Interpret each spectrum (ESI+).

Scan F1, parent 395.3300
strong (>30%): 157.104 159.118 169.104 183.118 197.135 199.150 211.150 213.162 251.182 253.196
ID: Ion formula C28H43O+; adduct and structure open. A better scan would help confirm this. Retention time: 7.2 min.

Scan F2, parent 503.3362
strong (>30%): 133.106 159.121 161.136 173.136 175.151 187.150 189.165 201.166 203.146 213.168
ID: Ion formula C30H47O6+; adduct and structure open. A better scan would help confirm this. Retention time: 4.8 min.

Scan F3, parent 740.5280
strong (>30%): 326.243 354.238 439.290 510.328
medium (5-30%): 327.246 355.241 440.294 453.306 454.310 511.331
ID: Tentatively Hypocrin NPDG B, CCCCCCCC(=O)NC(C)(C)C(=O)NCC(=O)NC(CC(C)C)C(=O)NC(C)(C)C(=O)NCC(=O)NC(C(=O)NC(CO)CC(C)C)C(C)C or a related isomer (C37H69N7O8, [M+H]+). Retention time: 5.8 min.
Peaks: 453.306: C18H41N6O7+ | 439.290: C17H39N6O7+ | 354.238: C13H32N5O6+

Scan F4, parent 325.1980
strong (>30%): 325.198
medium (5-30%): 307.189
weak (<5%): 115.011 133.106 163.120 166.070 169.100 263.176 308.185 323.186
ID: Ion formula probably C16H30NaO5+. A better scan would help confirm this. Retention time: 4.3 min.

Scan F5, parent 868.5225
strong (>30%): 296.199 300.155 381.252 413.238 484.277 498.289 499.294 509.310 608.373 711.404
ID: No annotation. Retention time: 5.6 min.

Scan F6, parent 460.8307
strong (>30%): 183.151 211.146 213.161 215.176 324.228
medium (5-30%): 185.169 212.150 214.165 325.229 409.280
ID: Unassigned. Retention time: 4.6 min.

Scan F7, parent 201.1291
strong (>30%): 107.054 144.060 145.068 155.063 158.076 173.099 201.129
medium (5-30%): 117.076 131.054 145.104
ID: Neutral losses: C2H4 to 173.099, C4H8 to 145.068. Retention time: 5.1 min.

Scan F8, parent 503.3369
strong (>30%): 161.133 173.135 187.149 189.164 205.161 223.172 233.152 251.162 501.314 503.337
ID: Ion formula C30H47O6+; adduct and structure open. A better scan would help confirm this. Retention time: 4.9 min.

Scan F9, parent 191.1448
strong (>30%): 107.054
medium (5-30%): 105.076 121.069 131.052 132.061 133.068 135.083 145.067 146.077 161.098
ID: Formula candidates: C10H23OS+ (53% of fragment height). Retention time: 5.2 min.

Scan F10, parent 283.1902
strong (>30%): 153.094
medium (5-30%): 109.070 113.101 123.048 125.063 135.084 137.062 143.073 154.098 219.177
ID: Ion formula C16H27O4+; adduct and structure open. Much of the strong signal is not assigned to this ion. Retention time: 4.7 min.

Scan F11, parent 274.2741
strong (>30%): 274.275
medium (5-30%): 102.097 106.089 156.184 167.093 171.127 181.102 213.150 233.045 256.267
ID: Ion formula C16H36NO2+; adduct and structure open. Retention time: 5.0 min.

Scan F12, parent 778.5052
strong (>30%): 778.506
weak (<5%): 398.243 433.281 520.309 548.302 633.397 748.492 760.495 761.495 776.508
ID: Likely formula C37H69N7O9 ([M+Na]+, ion C37H69N7NaO9+). Likely class: Polypeptides. This ion alone may not settle the call. Retention time: 5.7 min.
Peaks: 778.506: C37H69N7NaO9+ precursor | 760.495: C37H67N7NaO8+ (H2O lost) | 548.302: C20H43N7NaO9+

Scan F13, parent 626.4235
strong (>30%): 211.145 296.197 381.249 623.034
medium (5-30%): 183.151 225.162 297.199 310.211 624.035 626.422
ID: Ion formula probably C30H56N7O7+. Retention time: 6.9 min.
Ranked candidates for C30H55N7O7 [M+H]+: CC(C)CC(CO)NC(=O)C(CCC(N)=O)NC(=O)C(C)(C)NC(=O)C(C)(C)NC(=O)C(CC(C)C)NC(=O)C1CCCN1 (in silico), p=0.10 | something else, p=0.90
Peaks: 626.422: C30H56N7O7+ precursor | 310.211: C11H28N5O5+ | 225.162: C12H21N2O2+ | 211.145: C11H19N2O2+ | 183.151: C10H19N2O+

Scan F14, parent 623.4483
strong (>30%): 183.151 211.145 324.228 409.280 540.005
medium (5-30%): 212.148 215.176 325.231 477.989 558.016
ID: Tentatively CCC(C)C(NC(=O)C1CCCN1)C(=O)NC(CC(C)C)C(=O)NC(C)(C)C(=O)N1CCCC1C(=O)NC(CO)CC(C)C or a related isomer (C32H58N6O6, [M+H]+). Retention time: 6.0 min.
Ranked candidates for C32H58N6O6 [M+H]+: CCC(C)C(NC(=O)C1CCCN1)C(=O)NC(CC(C)C)C(=O)NC(C)(C)C(=O)N1CCCC1C(=O)NC(CO)CC(C)C, p=0.20 | something else, p=0.80
Peaks: 409.280: C16H37N6O6+ | 215.176: C11H23N2O2+ | 211.145: C11H19N2O2+ | 183.151: C10H19N2O+

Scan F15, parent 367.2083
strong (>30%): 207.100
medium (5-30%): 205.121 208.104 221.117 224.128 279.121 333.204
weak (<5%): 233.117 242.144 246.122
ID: Tentatively the lipid FA 18:2;O4 (C18H32O6, [M+Na]+). Retention time: 5.3 min.
Peaks: 279.121: C13H20NaO5+ (C5H12O lost) | 233.117: C12H18NaO3+ | 221.117: C11H18NaO3+ | 207.100: C10H16NaO3+ | 205.121: C11H18NaO2+

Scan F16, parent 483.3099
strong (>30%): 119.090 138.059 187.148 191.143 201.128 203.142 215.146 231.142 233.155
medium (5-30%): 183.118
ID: Ion formula probably C30H43O5+. This ion alone may not settle the call. Retention time: 4.7 min.

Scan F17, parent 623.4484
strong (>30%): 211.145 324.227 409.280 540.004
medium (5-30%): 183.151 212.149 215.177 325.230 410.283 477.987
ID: Tentatively CCC(C)C(NC(=O)C1CCCN1)C(=O)NC(CC(C)C)C(=O)NC(C)(C)C(=O)N1CCCC1C(=O)NC(CO)CC(C)C or a related isomer (C32H58N6O6, [M+H]+). Retention time: 5.9 min.
Ranked candidates for C32H58N6O6 [M+H]+: CCC(C)C(NC(=O)C1CCCN1)C(=O)NC(CC(C)C)C(=O)NC(C)(C)C(=O)N1CCCC1C(=O)NC(CO)CC(C)C, p=0.20 | something else, p=0.80
Peaks: 409.280: C16H37N6O6+ | 215.177: C11H23N2O2+ | 211.145: C11H19N2O2+ | 183.151: C10H19N2O+

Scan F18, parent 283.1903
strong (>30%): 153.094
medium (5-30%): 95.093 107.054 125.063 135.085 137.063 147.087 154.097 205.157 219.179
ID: Ion formula C16H27O4+; adduct and structure open. Much of the strong signal is not assigned to this ion. Retention time: 4.4 min.

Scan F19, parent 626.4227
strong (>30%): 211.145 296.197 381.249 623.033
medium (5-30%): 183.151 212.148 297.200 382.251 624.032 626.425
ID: Ion formula probably C30H56N7O7+. Retention time: 6.8 min.
Ranked candidates for C30H55N7O7 [M+H]+: CC(C)CC(CO)NC(=O)C(CCC(N)=O)NC(=O)C(C)(C)NC(=O)C(C)(C)NC(=O)C(CC(C)C)NC(=O)C1CCCN1 (in silico), p=0.10 | something else, p=0.90
Peaks: 626.425: C30H56N7O7+ precursor | 211.145: C11H19N2O2+ | 183.151: C10H19N2O+

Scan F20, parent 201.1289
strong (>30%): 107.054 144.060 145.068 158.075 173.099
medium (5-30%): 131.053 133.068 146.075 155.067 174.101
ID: Neutral losses: C2H4 to 173.099, C4H8 to 145.068, C5H8 to 133.068. Retention time: 5.3 min.

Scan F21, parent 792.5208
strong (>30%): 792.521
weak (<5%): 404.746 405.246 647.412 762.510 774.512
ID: Likely formula C38H71N7O9 ([M+Na]+, ion C38H71N7NaO9+). This ion alone may not settle the call. Retention time: 5.9 min.
Peaks: 792.521: C38H71N7NaO9+ precursor | 774.512: C38H69N7NaO8+ (H2O lost) | 762.510: C37H69N7NaO8+ (CH2O lost)

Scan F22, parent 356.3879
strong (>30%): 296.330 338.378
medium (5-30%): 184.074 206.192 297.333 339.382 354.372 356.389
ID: Ion formula C23H50NO+; adduct and structure open. A better scan would help confirm this. Retention time: 7.2 min.

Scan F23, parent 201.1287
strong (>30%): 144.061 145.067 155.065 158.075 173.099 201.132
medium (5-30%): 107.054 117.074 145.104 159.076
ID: Ion formula probably C14H17O+. The call may need more than this one scan. Much of the strong signal is not assigned to this ion. Retention time: 5.1 min.

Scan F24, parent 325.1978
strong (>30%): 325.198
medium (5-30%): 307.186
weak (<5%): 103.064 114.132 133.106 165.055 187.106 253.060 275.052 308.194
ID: Ion formula probably C16H30NaO5+. A better scan would help confirm this. Retention time: 4.4 min.

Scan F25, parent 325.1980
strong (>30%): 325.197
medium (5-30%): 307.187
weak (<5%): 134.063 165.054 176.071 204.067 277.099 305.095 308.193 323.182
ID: No annotation. Retention time: 4.5 min.

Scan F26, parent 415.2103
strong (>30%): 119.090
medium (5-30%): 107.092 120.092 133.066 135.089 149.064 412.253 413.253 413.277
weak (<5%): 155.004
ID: Ion formula probably C24H31O6+. Much of the strong signal is not assigned to this ion. Retention time: 5.4 min.

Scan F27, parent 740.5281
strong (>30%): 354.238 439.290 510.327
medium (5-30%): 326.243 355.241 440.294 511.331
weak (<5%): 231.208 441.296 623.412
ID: Tentatively Hypocrin NPDG B, CCCCCCCC(=O)NC(C)(C)C(=O)NCC(=O)NC(CC(C)C)C(=O)NC(C)(C)C(=O)NCC(=O)NC(C(=O)NC(CO)CC(C)C)C(C)C or a related isomer (C37H69N7O8, [M+H]+). Likely class: Polypeptides. Retention time: 5.8 min.
Peaks: 623.412: C31H55N6O7+ | 510.327: C20H44N7O8+ | 439.290: C17H39N6O7+ | 326.243: C12H32N5O5+ | 231.208: C12H27N2O2+

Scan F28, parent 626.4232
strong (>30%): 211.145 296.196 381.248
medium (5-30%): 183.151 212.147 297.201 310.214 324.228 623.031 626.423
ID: Ion formula probably C30H56N7O7+. Retention time: 6.7 min.
Ranked candidates for C30H55N7O7 [M+H]+: CC(C)CC(CO)NC(=O)C(CCC(N)=O)NC(=O)C(C)(C)NC(=O)C(C)(C)NC(=O)C(CC(C)C)NC(=O)C1CCCN1 (in silico), p=0.10 | something else, p=0.90
Peaks: 626.423: C30H56N7O7+ precursor | 381.248: C14H33N6O6+ | 310.214: C16H28N3O3+ | 211.145: C11H19N2O2+ | 183.151: C10H19N2O+

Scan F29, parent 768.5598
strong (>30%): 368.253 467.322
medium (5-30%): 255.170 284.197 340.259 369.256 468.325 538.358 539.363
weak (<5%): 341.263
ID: Tentatively CCCCCCCC(=O)NCC(=O)NC(C)C(=O)NC(CC(C)C)C(=O)NC(C)(CC)C(=O)NC(C)C(=O)NC(C(=O)NC(CO)CC(C)C)C(C)CC or a related isomer (C39H73N7O8, [M+H]+). Retention time: 6.4 min.
Ranked candidates for C39H73N7O8 [M+H]+: CCCCCCCC(=O)NCC(=O)NC(C)C(=O)NC(CC(C)C)C(=O)NC(C)(CC)C(=O)NC(C)C(=O)NC(C(=O)NC(CO)CC(C)C)C(C)CC, p=0.35 | CCCCCCCC(=O)NCC(=O)NC(C)C(=O)NC(CC(C)C)C(=O)NC(C)(CC)C(=O)NC(C)C(=O)NC(CC(C)C)C(=O)NC(CO)CC(C)C, p=0.05 | something else, p=0.60
Peaks: 538.358: C22H48N7O8+ | 467.322: C19H43N6O7+ | 368.253: C14H34N5O6+ | 340.259: C13H34N5O5+ | 284.197: C14H26N3O3+

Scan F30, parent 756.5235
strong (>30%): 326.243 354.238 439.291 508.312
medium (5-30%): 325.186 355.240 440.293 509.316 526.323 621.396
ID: Likely formula C37H69N7O9 ([M+H]+, ion C37H70N7O9+). Likely class: Polypeptides. Retention time: 5.6 min.
Peaks: 326.243: C12H32N5O5+

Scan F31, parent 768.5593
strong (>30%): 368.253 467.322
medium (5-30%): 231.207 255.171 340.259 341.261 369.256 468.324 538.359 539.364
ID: Tentatively CCCCCCCC(=O)NCC(=O)NC(C)C(=O)NC(CC(C)C)C(=O)NC(C)(CC)C(=O)NC(C)C(=O)NC(C(=O)NC(CO)CC(C)C)C(C)CC or a related isomer (C39H73N7O8, [M+H]+). Retention time: 6.3 min.
Ranked candidates for C39H73N7O8 [M+H]+: CCCCCCCC(=O)NCC(=O)NC(C)C(=O)NC(CC(C)C)C(=O)NC(C)(CC)C(=O)NC(C)C(=O)NC(C(=O)NC(CO)CC(C)C)C(C)CC, p=0.35 | CCCCCCCC(=O)NCC(=O)NC(C)C(=O)NC(CC(C)C)C(=O)NC(C)(CC)C(=O)NC(C)C(=O)NC(CC(C)C)C(=O)NC(CO)CC(C)C, p=0.05 | something else, p=0.60
Peaks: 368.253: C14H34N5O6+ | 255.171: C13H23N2O3+ | 231.207: C12H27N2O2+

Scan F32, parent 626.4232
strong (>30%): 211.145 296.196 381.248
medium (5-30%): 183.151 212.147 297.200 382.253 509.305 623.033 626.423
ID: Ion formula probably C30H56N7O7+. Retention time: 6.8 min.
Ranked candidates for C30H55N7O7 [M+H]+: CC(C)CC(CO)NC(=O)C(CCC(N)=O)NC(=O)C(C)(C)NC(=O)C(C)(C)NC(=O)C(CC(C)C)NC(=O)C1CCCN1 (in silico), p=0.10 | something else, p=0.90
Peaks: 626.423: C30H56N7O7+ precursor | 381.248: C14H33N6O6+ | 211.145: C11H19N2O2+ | 183.151: C10H19N2O+

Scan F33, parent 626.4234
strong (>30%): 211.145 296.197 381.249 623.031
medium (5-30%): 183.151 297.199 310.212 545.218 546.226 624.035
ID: Ion formula probably C30H56N7O7+. Retention time: 6.8 min.
Ranked candidates for C30H55N7O7 [M+H]+: CC(C)CC(CO)NC(=O)C(CCC(N)=O)NC(=O)C(C)(C)NC(=O)C(C)(C)NC(=O)C(CC(C)C)NC(=O)C1CCCN1 (in silico), p=0.10 | something else, p=0.90
Peaks: 211.145: C11H19N2O2+ | 183.151: C10H19N2O+

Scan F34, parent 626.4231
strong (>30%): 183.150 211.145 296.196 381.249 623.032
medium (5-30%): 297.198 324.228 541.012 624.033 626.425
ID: Ion formula probably C30H56N7O7+. Retention time: 6.9 min.
Ranked candidates for C30H55N7O7 [M+H]+: CC(C)CC(CO)NC(=O)C(CCC(N)=O)NC(=O)C(C)(C)NC(=O)C(C)(C)NC(=O)C(CC(C)C)NC(=O)C1CCCN1 (in silico), p=0.10 | something else, p=0.90
Peaks: 626.425: C30H56N7O7+ precursor | 211.145: C11H19N2O2+ | 183.150: C10H19N2O+

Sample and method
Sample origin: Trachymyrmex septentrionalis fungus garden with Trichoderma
Acquired on: impact
Material: fungus garden
Treatment: Trichoderma sp. JKS1921
Extract: dichloromethane-methanol 2:1
Project: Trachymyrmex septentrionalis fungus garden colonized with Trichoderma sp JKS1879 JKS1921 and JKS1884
Tags: Fungus garden, Trichoderma
Repository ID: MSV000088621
